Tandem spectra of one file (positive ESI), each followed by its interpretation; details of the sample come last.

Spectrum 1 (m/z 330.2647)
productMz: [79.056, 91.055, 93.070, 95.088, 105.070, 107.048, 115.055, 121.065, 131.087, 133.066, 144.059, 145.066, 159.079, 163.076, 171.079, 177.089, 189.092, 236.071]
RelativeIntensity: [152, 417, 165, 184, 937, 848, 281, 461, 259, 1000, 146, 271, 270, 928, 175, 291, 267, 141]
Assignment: Tentative composition C18H36NO4+. Elutes at 7.8 min.
Annotated peaks: m/z 163.076 C10H11O2+; m/z 145.066 C10H9O+; m/z 133.066 C9H9O+; m/z 131.087 C10H11+; m/z 121.065 C8H9O+; m/z 115.055 C9H7+; m/z 107.048 C7H7O+; m/z 105.070 C8H9+; m/z 93.070 C7H9+; m/z 91.055 C7H7+

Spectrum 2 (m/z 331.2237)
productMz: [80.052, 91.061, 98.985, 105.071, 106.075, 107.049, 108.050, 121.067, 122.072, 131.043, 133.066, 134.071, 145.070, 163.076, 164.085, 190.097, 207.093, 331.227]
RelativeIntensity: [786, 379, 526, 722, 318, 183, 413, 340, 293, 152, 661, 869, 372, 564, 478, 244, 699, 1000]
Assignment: Tentative composition C19H32NaO3+. This ion alone may not settle the call. Elutes at 7.8 min.
Annotated peaks: m/z 331.227 C19H32NaO3+ (precursor); m/z 163.076 C10H11O2+; m/z 133.066 C9H9O+; m/z 107.049 C7H7O+; m/z 105.071 C8H9+

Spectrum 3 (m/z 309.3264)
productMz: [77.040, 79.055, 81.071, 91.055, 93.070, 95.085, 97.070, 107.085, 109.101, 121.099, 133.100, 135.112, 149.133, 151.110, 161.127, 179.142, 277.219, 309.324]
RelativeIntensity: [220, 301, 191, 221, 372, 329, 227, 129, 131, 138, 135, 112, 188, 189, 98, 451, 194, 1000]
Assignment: By mass alone: 93.070 C7H9+, 91.055 C7H7+, 81.071 C6H9+, 79.055 C6H7+. Possible markers: 91.055 (benzyl or tropylium). No formula scored well. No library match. Elutes at 7.8 min.

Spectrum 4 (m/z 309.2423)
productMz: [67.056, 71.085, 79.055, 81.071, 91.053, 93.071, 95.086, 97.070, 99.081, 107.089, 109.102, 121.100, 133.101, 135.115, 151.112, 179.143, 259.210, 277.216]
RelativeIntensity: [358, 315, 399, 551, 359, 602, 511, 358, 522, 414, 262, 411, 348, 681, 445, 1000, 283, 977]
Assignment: Tentatively the lipid FA 18:3;O methyl ester (C19H32O3, [M+H]+). Elutes at 7.8 min.
Annotated peaks: m/z 277.216 C18H29O2+ (CH4O lost); m/z 179.143 C12H19O+; m/z 151.112 C10H15O+; m/z 133.101 C10H13+; m/z 121.100 C9H13+; m/z 109.102 C8H13+; m/z 99.081 C6H11O+; m/z 95.086 C7H11+; m/z 93.071 C7H9+; m/z 91.053 C7H7+; m/z 81.071 C6H9+; m/z 79.055 C6H7+; m/z 71.085 C5H11+

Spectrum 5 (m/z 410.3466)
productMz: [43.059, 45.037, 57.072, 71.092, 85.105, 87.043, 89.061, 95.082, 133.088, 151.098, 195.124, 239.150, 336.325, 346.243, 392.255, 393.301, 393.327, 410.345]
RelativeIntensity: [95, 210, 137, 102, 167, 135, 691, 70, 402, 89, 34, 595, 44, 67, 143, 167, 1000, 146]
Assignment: The ion is C21H48NO6+. This scan alone may not settle the call. Elutes at 7.7 min.

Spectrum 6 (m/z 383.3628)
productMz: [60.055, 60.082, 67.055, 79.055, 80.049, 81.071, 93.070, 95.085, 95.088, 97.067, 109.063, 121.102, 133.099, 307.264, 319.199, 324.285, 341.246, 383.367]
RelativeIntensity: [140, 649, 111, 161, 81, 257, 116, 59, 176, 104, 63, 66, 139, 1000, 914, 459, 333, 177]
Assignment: Tentative composition C23H47N2O2+. Some main peaks are unassigned, so the spectrum may be mixed. Elutes at 7.7 min.

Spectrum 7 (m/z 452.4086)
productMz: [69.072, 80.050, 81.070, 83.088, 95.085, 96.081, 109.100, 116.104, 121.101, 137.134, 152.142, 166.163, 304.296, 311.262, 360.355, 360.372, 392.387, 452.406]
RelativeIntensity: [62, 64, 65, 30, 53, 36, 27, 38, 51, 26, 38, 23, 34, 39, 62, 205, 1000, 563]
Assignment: Likely formula C28H53NO3 ([M+H]+, ion C28H54NO3+). Elutes at 7.7 min.
Annotated peaks: m/z 452.406 C28H54NO3+ (precursor); m/z 392.387 C26H50NO+ (C2H4O2 lost); m/z 121.101 C9H13+; m/z 95.085 C7H11+; m/z 81.070 C6H9+; m/z 80.050 C5H6N+

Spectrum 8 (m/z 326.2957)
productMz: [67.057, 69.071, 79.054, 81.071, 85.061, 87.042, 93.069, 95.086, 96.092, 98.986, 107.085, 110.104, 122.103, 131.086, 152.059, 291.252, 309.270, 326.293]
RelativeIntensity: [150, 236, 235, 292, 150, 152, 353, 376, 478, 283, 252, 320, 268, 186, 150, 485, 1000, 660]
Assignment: Tentative composition C20H38NO2+. What was isolated is the M+2 isotope of that ion. Elutes at 7.7 min.

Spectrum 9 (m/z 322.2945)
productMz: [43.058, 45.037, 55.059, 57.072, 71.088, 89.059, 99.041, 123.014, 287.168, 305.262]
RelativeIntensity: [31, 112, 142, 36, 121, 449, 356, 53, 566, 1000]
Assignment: Tentative composition C17H40NO4+. This scan alone may not settle the call. Some main peaks are unassigned, so the spectrum may be mixed. Elutes at 7.8 min.

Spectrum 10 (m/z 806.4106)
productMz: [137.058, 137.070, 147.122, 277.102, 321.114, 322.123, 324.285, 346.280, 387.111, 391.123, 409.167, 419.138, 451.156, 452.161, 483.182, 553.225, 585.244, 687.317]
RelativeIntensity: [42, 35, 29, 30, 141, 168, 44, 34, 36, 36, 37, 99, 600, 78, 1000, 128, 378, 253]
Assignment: Tentative composition C45H60NO12+. Elutes at 7.7 min.
Annotated peaks: m/z 687.317 C40H47O10+; m/z 585.244 C35H37O8+; m/z 553.225 C27H37O12+; m/z 483.182 C30H27O6+; m/z 451.156 C22H27O10+; m/z 322.123 C23H16NO+; m/z 321.114 C20H17O4+; m/z 137.058 C8H9O2+

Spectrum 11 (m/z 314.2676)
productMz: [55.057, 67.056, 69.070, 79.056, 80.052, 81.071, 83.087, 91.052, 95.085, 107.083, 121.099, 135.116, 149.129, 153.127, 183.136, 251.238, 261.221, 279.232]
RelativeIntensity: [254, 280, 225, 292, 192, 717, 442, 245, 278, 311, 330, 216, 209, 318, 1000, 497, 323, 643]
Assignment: The ion is C18H36NO3+. This scan alone may not settle the call. Some main peaks are unassigned, so the spectrum may be mixed. Elutes at 7.7 min.

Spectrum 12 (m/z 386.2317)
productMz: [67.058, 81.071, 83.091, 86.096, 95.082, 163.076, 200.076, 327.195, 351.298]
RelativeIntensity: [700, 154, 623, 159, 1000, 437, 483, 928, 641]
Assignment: By mass alone: 86.096 C5H12N+, 81.071 C6H9+. Possible markers: 86.096 (leucine or isoleucine immonium). No formula scored well. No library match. Elutes at 7.8 min.

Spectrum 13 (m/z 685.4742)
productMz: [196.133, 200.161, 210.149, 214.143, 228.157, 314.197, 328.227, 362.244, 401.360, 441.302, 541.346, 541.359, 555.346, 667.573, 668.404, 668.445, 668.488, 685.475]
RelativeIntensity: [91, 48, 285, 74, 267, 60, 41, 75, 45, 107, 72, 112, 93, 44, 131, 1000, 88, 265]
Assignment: Likely formula C35H61N3O9 ([M+NH4]+, ion C35H65N4O9+). Likely class: Peptidomimetics. Elutes at 7.8 min.
Annotated peaks: m/z 685.475 C35H65N4O9+ (precursor); m/z 668.445 C35H62N3O9+ (NH3 lost); m/z 541.346 C28H49N2O8+; m/z 441.302 C21H45O9+; m/z 362.244 C20H32N3O3+; m/z 314.197 C16H28NO5+; m/z 210.149 C12H20NO2+; m/z 196.133 C11H18NO2+
Chance of each structure for C35H61N3O9 [M+NH4]+: CCC(C)C1C(=O)OC(C(C)C)C(=O)N(C)C(CC(C)C)C(=O)OC(C(C)C)C(=O)N(C)C(C(C)C)C(=O)OC(C(C)C)C(=O)N1C, p=0.06; Enniatin A1, CCC(C)C1C(=O)OC(C(C)C)C(=O)N(C)C(C(C)CC)C(=O)OC(C(C)C)C(=O)N(C)C(C(C)C)C(=O)OC(C(C)C)C(=O)N1C, p=0.06; CCC(C)C1OC(=O)C(C(C)C)N(C)C(=O)C(C(C)C)OC(=O)C(C(C)C)N(C)C(=O)C(C(C)C)OC(=O)C(CC(C)C)N(C)C1=O, p=0.04; none of these, p=0.84

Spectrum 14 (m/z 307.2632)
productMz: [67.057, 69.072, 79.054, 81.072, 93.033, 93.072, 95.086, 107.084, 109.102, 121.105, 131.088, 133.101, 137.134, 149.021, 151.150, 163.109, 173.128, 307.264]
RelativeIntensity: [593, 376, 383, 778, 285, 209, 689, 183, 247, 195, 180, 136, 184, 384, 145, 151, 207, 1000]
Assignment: The ion is C20H35O2+. Elutes at 7.7 min.

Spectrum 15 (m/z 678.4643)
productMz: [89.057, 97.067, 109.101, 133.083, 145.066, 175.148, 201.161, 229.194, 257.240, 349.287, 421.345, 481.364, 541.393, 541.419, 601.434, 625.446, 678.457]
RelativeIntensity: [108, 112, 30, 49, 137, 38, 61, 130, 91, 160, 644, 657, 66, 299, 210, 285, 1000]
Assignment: Tentative composition C38H64NO9+. This scan alone may not settle the call. Elutes at 7.8 min.
Annotated peaks: m/z 678.457 C38H64NO9+ (precursor); m/z 601.434 C33H61O9+ (C5H3N lost); m/z 481.364 C32H49O3+; m/z 421.345 C30H45O+; m/z 349.287 C26H37+; m/z 229.194 C17H25+; m/z 175.148 C13H19+; m/z 145.066 C10H9O+; m/z 109.101 C8H13+

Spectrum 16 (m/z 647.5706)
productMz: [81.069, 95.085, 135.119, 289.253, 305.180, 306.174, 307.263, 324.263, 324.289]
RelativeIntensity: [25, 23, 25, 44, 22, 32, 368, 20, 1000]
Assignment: Tentative composition C40H75N2O4+. Elutes at 7.7 min.
Annotated peaks: m/z 324.289 C20H38NO2+; m/z 307.263 C20H35O2+; m/z 289.253 C20H33O+

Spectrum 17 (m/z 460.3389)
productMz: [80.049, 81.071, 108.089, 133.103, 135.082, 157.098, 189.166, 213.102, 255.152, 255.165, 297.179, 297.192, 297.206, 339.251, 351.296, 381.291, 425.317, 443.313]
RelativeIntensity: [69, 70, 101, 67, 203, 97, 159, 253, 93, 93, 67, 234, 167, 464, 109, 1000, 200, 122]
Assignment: Mass differences fit NH3 to 443.313. By mass alone: 81.071 C6H9+. No formula scored well. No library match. Elutes at 7.8 min.

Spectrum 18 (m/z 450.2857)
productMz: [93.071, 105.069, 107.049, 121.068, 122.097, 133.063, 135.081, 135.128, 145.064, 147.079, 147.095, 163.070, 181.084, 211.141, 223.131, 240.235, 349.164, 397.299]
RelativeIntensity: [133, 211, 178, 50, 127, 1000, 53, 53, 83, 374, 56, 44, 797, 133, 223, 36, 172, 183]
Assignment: By mass alone: 122.097 C8H12N+, 93.071 C7H9+. No formula scored well. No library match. Elutes at 7.8 min.

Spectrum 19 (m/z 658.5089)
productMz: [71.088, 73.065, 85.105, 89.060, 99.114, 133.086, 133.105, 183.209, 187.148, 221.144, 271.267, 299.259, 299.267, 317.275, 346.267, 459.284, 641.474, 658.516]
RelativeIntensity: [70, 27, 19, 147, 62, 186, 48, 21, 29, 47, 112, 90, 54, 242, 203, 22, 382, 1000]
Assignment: Tentative composition C33H72NO11+. This scan alone may not settle the call. Elutes at 7.8 min.

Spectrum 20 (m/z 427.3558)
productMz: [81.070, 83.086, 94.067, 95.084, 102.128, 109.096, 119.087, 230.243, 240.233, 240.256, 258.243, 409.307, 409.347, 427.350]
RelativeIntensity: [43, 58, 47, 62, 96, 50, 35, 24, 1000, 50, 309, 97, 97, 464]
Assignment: Tentative composition C24H47N2O4+. Elutes at 7.7 min.
Annotated peaks: m/z 427.350 C24H47N2O4+ (precursor); m/z 409.347 C24H45N2O3+ (H2O lost); m/z 258.243 C15H32NO2+; m/z 240.233 C15H30NO+; m/z 102.128 C6H16N+; m/z 95.084 C7H11+; m/z 94.067 C6H8N+; m/z 83.086 C6H11+; m/z 81.070 C6H9+

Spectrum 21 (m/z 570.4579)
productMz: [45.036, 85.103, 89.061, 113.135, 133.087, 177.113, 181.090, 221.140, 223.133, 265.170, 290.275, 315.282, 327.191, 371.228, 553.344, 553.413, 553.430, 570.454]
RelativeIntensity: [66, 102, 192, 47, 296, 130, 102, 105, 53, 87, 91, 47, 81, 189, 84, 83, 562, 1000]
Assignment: Likely formula C29H60O9 ([M+NH4]+, ion C29H64NO9+). Likely class: Organooxygen compounds. This scan alone may not settle the call. Elutes at 7.8 min.
Annotated peaks: m/z 570.454 C29H64NO9+ (precursor); m/z 553.430 C29H61O9+ (NH3 lost); m/z 371.228 C16H35O9+; m/z 223.133 C13H19O3+; m/z 221.140 C10H21O5+; m/z 177.113 C8H17O4+; m/z 133.087 C6H13O3+; m/z 89.061 C4H9O2+; m/z 85.103 C6H13+
Chance of each structure for C29H60O9 [M+NH4]+: CCCCCCCCCCCCCOCCOCCOCCOCCOCCOCCOCCOCCO, p=0.27; CC(C)CCCCCCCCCCOCCOCCOCCOCCOCCOCCOCCOCCO, p=0.06; none of these, p=0.67

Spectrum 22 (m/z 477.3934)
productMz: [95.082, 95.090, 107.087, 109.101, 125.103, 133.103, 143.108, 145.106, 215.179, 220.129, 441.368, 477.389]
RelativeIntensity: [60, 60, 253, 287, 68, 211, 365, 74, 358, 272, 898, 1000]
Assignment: The ion is C30H53O4+. Elutes at 7.8 min.

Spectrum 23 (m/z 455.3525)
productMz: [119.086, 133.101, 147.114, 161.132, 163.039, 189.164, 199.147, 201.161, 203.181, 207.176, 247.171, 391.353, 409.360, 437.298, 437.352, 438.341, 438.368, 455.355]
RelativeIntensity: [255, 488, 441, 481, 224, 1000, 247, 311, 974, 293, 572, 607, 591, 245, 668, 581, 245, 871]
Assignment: The ion is C30H47O3+. Elutes at 7.7 min.

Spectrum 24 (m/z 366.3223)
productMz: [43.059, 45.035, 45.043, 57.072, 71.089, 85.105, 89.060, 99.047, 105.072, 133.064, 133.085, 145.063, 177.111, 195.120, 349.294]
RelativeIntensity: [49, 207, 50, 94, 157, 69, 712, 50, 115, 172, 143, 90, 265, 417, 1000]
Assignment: Likely formula C19H40O5 ([M+NH4]+, ion C19H44NO5+). Likely class: Organooxygen compounds. This scan alone may not settle the call. Elutes at 7.8 min.
Annotated peaks: m/z 349.294 C19H41O5+ (NH3 lost)
Chance of each structure for C19H40O5 [M+NH4]+: 2-[2-[2-(2-undecoxyethoxy)ethoxy]ethoxy]ethanol, CCCCCCCCCCCOCCOCCOCCOCCO, p=0.11; 2-[2-[2-[2-(8-methyldecoxy)ethoxy]ethoxy]ethoxy]ethanol, CCC(C)CCCCCCCOCCOCCOCCOCCO, p=0.03; none of these, p=0.86

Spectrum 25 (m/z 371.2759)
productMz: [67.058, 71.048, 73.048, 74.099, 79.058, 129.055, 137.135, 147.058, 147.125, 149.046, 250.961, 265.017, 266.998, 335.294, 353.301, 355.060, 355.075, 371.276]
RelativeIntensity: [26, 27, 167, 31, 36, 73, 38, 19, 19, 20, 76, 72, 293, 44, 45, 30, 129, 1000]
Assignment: Likely siloxane background ion. This scan alone may not settle the call. Elutes at 7.8 min.

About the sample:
Acquired on: TripleTOF 5600
This injection: method: positive mode, TripleTOF 5600; run type: pooled QC
Project: Nitrogen deposition soil samples
